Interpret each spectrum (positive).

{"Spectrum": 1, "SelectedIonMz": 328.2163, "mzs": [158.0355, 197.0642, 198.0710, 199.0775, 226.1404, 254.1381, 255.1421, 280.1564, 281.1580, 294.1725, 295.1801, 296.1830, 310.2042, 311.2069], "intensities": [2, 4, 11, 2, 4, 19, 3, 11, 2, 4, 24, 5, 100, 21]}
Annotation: Precursor loses H2O to 310.2042. No formula scored well. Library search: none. RT 5.5 min.

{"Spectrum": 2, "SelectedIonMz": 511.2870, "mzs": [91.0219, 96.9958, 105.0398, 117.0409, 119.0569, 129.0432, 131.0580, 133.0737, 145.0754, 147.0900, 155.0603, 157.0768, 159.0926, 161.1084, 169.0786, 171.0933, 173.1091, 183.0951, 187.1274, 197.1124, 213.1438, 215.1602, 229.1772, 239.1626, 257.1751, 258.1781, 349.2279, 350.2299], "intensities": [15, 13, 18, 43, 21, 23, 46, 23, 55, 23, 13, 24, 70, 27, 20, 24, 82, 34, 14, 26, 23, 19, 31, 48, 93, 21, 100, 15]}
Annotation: Precursor loses C6H10O5 to 349.2279. No formula scored well. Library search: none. RT 3.5 min.

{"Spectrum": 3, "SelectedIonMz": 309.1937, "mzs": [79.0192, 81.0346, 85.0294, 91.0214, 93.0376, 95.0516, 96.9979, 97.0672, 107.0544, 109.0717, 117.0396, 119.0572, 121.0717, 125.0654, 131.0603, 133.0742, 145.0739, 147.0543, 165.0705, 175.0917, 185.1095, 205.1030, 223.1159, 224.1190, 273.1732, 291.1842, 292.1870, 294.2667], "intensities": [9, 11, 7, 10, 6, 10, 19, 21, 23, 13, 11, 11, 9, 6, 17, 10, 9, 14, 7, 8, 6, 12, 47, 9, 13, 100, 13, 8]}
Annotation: Small ions: 85.0294 C4H5O2+, 81.0346 C5H5O+. No formula scored well. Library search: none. RT 4.5 min.

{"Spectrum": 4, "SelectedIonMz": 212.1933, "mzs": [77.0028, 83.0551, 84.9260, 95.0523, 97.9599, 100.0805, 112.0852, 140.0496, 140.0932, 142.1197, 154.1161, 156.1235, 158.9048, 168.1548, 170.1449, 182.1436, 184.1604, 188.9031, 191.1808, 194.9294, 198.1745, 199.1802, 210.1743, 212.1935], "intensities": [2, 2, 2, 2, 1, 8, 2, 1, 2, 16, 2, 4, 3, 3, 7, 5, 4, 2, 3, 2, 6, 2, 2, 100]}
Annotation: Precursor loses C2H4 to 184.1604, C3H6 to 170.1449. No formula scored well. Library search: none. RT 4.0 min.

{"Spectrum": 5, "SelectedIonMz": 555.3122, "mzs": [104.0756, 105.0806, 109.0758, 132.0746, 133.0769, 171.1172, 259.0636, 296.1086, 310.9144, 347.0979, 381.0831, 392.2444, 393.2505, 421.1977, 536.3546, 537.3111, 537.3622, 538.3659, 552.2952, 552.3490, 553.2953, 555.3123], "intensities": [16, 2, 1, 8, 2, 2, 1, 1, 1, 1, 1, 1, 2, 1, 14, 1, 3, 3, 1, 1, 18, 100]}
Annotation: Small ions: 171.1172 C13H15+, 109.0758 C6H9N2+. No formula scored well. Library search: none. RT 4.0 min.

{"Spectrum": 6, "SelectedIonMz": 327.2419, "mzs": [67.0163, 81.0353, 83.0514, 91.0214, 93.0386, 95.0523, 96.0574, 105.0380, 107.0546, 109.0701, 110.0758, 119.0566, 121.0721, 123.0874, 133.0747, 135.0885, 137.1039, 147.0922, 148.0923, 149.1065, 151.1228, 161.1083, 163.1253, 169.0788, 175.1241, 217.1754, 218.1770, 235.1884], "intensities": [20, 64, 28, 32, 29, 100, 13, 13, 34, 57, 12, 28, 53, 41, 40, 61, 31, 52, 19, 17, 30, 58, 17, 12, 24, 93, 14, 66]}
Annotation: Small ions: 151.1228 C9H15N2+. No formula scored well. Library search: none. RT 4.6 min.

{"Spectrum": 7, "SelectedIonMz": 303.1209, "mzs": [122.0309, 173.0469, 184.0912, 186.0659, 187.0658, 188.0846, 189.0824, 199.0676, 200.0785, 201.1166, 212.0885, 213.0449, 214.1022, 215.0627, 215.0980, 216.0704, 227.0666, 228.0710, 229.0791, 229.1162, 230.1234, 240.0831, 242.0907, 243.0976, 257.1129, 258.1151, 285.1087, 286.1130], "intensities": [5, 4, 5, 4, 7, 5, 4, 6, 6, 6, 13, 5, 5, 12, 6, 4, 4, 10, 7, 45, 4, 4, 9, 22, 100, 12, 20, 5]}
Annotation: Precursor loses H2O to 285.1087, CH2O2 to 257.1129, C2H4O2 to 243.0976, C2H2O3 to 229.1162. No formula scored well. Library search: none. RT 0.8 min.

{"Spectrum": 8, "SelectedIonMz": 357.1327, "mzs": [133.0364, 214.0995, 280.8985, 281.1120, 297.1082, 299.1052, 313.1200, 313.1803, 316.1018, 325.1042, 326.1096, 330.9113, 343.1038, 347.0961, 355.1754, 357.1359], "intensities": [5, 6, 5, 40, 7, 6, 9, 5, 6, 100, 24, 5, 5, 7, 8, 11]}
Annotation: Precursor loses CH4O to 325.1042. Formula candidates: C15H21N2O8+, score 0.17. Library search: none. RT 0.8 min.

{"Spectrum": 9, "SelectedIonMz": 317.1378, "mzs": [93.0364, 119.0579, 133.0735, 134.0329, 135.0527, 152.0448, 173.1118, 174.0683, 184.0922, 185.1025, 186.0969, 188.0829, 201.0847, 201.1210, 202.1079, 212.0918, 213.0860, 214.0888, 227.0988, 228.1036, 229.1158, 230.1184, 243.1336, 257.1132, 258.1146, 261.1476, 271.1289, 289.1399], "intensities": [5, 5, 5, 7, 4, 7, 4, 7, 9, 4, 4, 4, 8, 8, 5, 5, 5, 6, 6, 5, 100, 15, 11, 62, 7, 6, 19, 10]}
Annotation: Precursor loses CH2O2 to 271.1289, C2H4O2 to 257.1132, C2H2O3 to 243.1336. No formula scored well. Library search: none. RT 1.0 min.

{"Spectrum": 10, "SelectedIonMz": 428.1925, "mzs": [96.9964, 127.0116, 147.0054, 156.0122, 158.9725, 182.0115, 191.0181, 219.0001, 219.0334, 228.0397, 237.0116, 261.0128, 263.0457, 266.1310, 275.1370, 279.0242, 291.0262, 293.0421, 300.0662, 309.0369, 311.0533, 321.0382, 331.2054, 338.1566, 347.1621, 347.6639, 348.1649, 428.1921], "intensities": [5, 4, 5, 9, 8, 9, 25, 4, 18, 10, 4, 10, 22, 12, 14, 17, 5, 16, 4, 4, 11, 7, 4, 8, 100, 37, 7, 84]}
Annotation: Likely metal adduct ion. (p = 0.55). RT 4.7 min.

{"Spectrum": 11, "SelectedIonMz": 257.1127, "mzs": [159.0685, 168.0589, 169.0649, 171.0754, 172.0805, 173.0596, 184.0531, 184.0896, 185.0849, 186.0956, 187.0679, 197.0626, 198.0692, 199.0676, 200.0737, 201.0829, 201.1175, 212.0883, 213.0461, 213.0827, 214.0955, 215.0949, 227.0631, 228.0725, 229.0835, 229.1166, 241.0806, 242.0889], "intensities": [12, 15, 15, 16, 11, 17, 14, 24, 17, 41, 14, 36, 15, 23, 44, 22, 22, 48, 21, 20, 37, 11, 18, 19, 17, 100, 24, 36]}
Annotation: Precursor loses CO to 229.1166, CH3NO to 212.0883. No formula scored well. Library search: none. RT 2.3 min.

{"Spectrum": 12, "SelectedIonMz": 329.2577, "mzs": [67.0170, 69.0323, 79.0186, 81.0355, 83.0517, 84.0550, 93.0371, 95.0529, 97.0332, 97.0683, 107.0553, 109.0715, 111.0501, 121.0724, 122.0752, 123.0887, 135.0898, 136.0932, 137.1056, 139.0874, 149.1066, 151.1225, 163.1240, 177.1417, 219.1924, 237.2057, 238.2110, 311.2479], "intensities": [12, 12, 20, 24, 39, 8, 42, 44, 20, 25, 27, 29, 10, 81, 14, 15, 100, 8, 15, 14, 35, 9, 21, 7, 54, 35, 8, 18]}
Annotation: Tentative composition C21H33N2O+. Much of the strong signal is not assigned to this ion. RT 5.1 min.

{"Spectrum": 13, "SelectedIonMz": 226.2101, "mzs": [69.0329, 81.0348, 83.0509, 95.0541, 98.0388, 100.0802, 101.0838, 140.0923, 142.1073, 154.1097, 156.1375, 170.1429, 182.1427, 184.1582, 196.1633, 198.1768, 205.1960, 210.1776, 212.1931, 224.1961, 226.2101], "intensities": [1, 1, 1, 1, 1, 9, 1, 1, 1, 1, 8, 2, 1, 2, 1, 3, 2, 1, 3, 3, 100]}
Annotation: Precursor loses C2H4 to 198.1768. No formula scored well. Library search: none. RT 4.5 min.

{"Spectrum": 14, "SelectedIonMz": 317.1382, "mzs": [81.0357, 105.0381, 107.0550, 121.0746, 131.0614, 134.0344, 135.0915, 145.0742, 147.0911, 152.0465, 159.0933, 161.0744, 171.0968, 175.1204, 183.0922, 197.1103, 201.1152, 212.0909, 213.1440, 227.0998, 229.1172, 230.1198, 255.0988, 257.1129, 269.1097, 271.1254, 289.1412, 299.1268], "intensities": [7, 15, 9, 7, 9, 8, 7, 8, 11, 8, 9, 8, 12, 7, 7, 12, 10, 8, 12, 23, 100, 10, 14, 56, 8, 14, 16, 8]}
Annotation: Tentative composition C16H22NaO5+. Much of the strong signal is not assigned to this ion. RT 2.5 min.

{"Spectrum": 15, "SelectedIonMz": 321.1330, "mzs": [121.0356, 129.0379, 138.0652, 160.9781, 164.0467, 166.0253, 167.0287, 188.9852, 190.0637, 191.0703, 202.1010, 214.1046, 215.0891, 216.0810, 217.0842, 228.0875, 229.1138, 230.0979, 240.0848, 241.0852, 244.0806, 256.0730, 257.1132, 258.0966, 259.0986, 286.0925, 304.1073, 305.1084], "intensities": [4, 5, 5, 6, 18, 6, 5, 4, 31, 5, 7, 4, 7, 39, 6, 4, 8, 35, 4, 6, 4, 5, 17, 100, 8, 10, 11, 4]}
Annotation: Precursor loses H2O + NH3 to 286.0925, CH2O2 + H2O to 257.1132. No formula scored well. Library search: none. RT 0.8 min.

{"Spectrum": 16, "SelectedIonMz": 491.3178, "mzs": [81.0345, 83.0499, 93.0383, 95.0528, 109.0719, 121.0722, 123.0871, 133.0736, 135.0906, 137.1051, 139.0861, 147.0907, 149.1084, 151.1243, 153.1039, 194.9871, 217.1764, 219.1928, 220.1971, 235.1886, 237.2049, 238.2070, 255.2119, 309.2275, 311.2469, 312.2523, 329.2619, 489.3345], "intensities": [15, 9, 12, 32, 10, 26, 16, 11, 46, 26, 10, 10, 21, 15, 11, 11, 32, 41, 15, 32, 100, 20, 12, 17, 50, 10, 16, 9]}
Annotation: Precursor loses C6H10O5 to 329.2619. Small ions: 83.0499 C5H7O+, 81.0345 C5H5O+. No formula scored well. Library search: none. RT 4.5 min.

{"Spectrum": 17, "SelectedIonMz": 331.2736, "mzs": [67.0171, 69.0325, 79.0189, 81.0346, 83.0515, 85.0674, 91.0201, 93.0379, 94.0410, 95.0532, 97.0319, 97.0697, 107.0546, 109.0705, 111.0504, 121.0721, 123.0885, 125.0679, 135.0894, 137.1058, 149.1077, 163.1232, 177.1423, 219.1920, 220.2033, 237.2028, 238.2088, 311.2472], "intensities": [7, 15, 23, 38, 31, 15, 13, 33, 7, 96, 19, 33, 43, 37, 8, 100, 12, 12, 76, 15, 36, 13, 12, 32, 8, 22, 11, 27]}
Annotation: Small ions: 81.0346 C5H5O+, 79.0189 C5H3O+. No formula scored well. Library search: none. RT 4.9 min.

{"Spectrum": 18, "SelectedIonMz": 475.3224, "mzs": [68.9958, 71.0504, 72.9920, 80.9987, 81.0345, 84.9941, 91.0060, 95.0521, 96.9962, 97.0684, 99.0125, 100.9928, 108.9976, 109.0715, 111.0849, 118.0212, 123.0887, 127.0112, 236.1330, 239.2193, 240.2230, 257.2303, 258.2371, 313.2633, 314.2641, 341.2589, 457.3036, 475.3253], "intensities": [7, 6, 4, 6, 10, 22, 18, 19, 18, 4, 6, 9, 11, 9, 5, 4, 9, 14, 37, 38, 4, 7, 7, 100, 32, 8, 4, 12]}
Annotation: Precursor loses C6H10O5 to 313.2633. Small ions: 81.0345 C5H5O+, 71.0504 C4H7O+. No formula scored well. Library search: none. RT 5.4 min.

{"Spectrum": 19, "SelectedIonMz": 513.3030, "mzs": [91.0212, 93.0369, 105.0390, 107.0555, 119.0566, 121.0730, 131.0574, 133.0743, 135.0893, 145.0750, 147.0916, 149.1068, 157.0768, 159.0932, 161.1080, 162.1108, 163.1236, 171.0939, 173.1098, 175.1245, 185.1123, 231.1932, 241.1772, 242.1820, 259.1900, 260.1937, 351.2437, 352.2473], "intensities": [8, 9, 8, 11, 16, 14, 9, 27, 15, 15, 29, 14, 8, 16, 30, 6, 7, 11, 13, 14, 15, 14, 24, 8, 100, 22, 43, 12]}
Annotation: Precursor loses C6H10O5 to 351.2437. Small ions: 149.1068 C9H13N2+. No formula scored well. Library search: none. RT 3.7 min.

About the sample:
Source given for the study: Rivulariaceae
MS platform: maXis
Sample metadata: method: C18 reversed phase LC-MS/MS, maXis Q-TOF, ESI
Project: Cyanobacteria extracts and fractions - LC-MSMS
